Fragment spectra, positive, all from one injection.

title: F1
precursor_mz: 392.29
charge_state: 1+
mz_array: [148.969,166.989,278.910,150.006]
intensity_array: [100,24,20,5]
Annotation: Likely siloxane background ion. A better scan would help confirm this. Retention 151 s.

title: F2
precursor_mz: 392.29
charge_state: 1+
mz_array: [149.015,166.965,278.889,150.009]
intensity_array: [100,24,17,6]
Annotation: Likely siloxane background ion. A better scan would help confirm this. Retention 154 s.

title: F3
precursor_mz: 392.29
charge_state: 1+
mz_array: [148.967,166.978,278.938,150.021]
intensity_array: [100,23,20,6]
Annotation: Likely siloxane background ion. A better scan would help confirm this. Retention 148 s.

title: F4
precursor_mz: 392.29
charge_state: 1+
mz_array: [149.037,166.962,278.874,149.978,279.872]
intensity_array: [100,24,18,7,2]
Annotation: Likely siloxane background ion. A better scan would help confirm this. Retention 152 s.

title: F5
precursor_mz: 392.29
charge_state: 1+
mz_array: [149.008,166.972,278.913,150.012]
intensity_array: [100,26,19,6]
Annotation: Likely siloxane background ion. A better scan would help confirm this. Retention 155 s.

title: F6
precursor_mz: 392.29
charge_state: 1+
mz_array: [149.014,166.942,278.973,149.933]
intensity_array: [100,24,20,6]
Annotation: Likely siloxane background ion. A better scan would help confirm this. Retention 153 s.

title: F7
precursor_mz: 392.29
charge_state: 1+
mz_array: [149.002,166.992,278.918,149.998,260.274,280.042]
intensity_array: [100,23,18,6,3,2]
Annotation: Likely siloxane background ion. A better scan would help confirm this. Retention 157 s.

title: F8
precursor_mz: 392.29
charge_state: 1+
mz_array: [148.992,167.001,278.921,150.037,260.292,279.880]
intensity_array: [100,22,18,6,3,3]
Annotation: Likely siloxane background ion. A better scan would help confirm this. Retention 149 s.

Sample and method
Source: Thalassiosira pseudonana
Mass spectrometer: Thermo Scientific LTQ FT Ultra
Preparation in this study: Extracts reconstituted in 90:10 water:acetonitrile; reverse-phase Synergi Fusion-RP column; LTQ FT Ultra, ESI positive, m/z 100-1000.
Sample: method: reverse phase LC, LTQ FT Ultra, ESI positive; extract: 90:10 water:acetonitrile
Study: MetaboLights MTBLS144 - GNPS Dissolved organic matter produced by Thalassiosira pseudonana
Keywords: Thalassiosira pseudonana
